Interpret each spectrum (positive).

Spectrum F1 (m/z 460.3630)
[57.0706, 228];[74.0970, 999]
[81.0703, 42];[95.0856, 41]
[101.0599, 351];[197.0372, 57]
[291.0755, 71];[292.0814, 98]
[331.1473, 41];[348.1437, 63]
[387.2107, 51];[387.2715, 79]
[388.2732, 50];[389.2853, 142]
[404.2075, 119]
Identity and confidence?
Best ion formula, uncertain: C25H50NO6+. tR 634 s.

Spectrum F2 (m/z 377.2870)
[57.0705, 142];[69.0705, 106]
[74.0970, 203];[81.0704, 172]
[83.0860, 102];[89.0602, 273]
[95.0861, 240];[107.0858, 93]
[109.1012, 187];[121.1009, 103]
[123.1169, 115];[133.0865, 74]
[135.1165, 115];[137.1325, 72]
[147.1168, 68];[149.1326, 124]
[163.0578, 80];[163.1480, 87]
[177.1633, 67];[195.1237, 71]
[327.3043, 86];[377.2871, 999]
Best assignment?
Fragments with one fitting formula: 109.1012 C8H13+, 95.0861 C7H11+, 89.0602 C4H9O2+, 81.0704 C6H9+, 74.0970 C4H12N+. Possible markers: 89.0602 (polyethylene glycol unit). tR 634 s.

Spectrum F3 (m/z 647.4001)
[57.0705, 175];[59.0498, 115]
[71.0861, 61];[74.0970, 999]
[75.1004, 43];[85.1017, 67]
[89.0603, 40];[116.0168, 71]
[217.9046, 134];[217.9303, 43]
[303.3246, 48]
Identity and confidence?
Fragments with one fitting formula: 85.1017 C6H13+, 74.0970 C4H12N+, 71.0861 C5H11+, 57.0705 C4H9+. tR 636 s.

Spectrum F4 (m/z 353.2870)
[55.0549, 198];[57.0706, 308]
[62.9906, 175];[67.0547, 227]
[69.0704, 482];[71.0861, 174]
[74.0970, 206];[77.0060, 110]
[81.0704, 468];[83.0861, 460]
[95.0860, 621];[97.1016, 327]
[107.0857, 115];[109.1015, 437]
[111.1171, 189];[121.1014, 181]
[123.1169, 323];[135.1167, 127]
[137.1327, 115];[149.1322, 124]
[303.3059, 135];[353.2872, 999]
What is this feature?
Fragments with one fitting formula: 109.1015 C8H13+, 95.0860 C7H11+, 83.0861 C6H11+, 81.0704 C6H9+, 69.0704 C5H9+. tR 637 s.

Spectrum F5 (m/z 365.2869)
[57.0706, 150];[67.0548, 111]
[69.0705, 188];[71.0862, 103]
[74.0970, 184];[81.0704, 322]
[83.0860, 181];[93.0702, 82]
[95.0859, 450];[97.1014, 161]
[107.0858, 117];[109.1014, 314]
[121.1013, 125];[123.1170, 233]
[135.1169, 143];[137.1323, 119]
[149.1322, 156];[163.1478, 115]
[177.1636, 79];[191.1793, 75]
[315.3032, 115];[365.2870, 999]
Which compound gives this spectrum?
Fragments with one fitting formula: 123.1170 C9H15+, 109.1014 C8H13+, 95.0859 C7H11+, 81.0704 C6H9+, 69.0705 C5H9+. tR 638 s.

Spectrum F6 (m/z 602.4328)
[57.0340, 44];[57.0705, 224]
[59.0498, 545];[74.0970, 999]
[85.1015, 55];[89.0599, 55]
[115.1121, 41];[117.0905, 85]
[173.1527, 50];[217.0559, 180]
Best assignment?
Fragments with one fitting formula: 89.0599 C4H9O2+, 85.1015 C6H13+, 74.0970 C4H12N+, 59.0498 C3H7O+, 57.0705 C4H9+. tR 640 s.

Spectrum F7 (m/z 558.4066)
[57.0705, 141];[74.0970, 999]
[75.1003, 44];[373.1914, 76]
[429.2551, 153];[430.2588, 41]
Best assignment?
Fragments with one fitting formula: 74.0970 C4H12N+, 57.0705 C4H9+. tR 642 s.

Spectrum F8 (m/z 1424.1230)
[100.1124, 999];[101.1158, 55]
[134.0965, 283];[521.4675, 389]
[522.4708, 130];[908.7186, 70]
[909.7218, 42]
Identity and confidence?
Fragments with one fitting formula: 134.0965 C9H12N+, 100.1124 C6H14N+. tR 644 s.

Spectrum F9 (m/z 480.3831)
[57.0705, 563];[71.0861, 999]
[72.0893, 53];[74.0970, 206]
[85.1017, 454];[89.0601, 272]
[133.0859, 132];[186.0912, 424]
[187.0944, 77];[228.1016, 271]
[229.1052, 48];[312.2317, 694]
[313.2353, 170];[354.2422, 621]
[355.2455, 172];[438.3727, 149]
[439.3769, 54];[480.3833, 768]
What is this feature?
Best ion formula, uncertain: C32H50NO2+. Another ion of the same compound would help confirm this. tR 644 s.

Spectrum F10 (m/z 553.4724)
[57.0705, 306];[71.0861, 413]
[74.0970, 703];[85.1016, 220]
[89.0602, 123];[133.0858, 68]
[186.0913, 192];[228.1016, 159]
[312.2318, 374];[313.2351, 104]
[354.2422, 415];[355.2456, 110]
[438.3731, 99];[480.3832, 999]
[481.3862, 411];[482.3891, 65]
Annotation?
Best ion formula, uncertain: C36H61N2O2+. Another ion of the same compound would help confirm this. tR 645 s.

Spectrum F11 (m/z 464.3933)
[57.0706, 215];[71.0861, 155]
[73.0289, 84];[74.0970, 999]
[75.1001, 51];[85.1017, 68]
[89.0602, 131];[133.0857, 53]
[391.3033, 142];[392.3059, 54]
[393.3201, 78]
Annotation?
Fragments with one fitting formula: 89.0602 C4H9O2+, 85.1017 C6H13+, 74.0970 C4H12N+, 73.0289 C3H5O2+, 71.0861 C5H11+. Tentative formulas, best first: C25H54NO6+ 0.15. tR 646 s.

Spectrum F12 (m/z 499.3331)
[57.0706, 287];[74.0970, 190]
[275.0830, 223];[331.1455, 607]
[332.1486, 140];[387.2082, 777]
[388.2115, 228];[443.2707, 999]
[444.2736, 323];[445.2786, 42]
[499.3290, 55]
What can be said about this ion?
Best ion formula, uncertain: C31H48O3P+. tR 647 s.

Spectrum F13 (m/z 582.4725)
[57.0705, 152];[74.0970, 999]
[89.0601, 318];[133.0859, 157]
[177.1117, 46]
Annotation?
Fragments with one fitting formula: 133.0859 C6H13O3+, 89.0601 C4H9O2+, 74.0970 C4H12N+, 57.0705 C4H9+. Possible markers: 133.0859 (polyethylene glycol unit), 89.0601 (polyethylene glycol unit). tR 648 s.

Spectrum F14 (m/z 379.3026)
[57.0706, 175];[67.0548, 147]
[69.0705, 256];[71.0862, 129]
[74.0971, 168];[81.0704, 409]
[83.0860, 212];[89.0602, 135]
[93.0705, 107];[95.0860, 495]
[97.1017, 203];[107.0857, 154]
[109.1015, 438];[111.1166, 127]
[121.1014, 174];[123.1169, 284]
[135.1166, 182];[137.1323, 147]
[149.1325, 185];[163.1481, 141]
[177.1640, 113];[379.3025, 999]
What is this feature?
Fragments with one fitting formula: 123.1169 C9H15+, 109.1015 C8H13+, 95.0860 C7H11+, 81.0704 C6H9+, 69.0705 C5H9+. tR 648 s.

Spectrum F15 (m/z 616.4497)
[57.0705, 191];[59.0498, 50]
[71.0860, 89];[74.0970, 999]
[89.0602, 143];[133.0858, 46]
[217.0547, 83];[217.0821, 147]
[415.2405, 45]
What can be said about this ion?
Fragments with one fitting formula: 89.0602 C4H9O2+, 74.0970 C4H12N+, 71.0860 C5H11+. tR 648 s.

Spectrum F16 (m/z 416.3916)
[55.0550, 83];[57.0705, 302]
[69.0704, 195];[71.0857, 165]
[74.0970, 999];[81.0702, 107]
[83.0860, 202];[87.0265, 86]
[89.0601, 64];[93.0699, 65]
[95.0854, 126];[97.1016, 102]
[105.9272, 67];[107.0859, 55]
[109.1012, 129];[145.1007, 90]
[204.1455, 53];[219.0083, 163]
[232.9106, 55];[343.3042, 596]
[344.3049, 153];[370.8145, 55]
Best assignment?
Fragments with one fitting formula: 83.0860 C6H11+, 74.0970 C4H12N+, 71.0857 C5H11+, 69.0704 C5H9+, 57.0705 C4H9+. Tentative formulas, best first: C25H54NOS+ 0.12. tR 649 s.

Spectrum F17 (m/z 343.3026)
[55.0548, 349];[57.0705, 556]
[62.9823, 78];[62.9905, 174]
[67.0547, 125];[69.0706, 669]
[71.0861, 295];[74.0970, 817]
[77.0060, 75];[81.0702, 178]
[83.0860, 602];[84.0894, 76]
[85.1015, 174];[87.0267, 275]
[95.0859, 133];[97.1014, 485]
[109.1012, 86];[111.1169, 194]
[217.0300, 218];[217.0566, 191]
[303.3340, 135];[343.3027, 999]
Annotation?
Fragments with one fitting formula: 97.1014 C7H13+, 83.0860 C6H11+, 74.0970 C4H12N+, 57.0705 C4H9+, 55.0548 C4H7+. tR 649 s.

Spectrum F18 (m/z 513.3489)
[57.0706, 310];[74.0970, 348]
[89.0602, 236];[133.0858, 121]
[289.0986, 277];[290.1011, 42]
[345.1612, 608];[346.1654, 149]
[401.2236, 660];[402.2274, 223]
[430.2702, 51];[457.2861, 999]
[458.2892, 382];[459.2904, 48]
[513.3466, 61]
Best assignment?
Best ion formula, uncertain: C32H50O3P+. tR 650 s.

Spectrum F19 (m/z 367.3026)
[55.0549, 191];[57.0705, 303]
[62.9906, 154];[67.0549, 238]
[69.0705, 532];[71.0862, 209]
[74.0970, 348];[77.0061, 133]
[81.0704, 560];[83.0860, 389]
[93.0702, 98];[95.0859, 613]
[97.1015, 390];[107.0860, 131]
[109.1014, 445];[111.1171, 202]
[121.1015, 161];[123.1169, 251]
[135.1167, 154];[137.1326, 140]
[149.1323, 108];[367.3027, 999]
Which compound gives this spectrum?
Fragments with one fitting formula: 109.1014 C8H13+, 97.1015 C7H13+, 95.0859 C7H11+, 81.0704 C6H9+, 69.0705 C5H9+. tR 650 s.

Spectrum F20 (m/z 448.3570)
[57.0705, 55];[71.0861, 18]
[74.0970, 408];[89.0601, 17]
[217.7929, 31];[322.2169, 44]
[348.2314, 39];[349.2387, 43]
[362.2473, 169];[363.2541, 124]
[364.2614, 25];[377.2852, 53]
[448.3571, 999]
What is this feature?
Fragments with one fitting formula: 74.0970 C4H12N+, 57.0705 C4H9+. tR 650 s.

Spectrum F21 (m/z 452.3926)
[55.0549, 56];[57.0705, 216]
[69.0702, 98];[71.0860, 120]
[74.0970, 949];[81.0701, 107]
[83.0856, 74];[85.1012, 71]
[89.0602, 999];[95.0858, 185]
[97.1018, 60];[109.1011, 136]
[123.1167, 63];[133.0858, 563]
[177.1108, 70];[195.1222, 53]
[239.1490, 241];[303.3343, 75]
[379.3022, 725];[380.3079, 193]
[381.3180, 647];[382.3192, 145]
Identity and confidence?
Best ion formula, uncertain: C24H54NO6+. A better scan would help confirm this. tR 651 s.

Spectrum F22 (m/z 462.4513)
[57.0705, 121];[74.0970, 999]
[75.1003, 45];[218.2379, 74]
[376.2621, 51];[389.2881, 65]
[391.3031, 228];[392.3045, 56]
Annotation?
Fragments with one fitting formula: 74.0970 C4H12N+, 57.0705 C4H9+. tR 651 s.

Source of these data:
Source given for the study: environmental samples
Acquired on: Q Exactive HF
Preparation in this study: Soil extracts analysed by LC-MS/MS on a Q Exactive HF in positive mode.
Setting: forest
Material: forest soil
Method: positive mode LC-MS/MS, Q Exactive HF
Data set: Tuebingen Forest Soil Meta-Metabolome
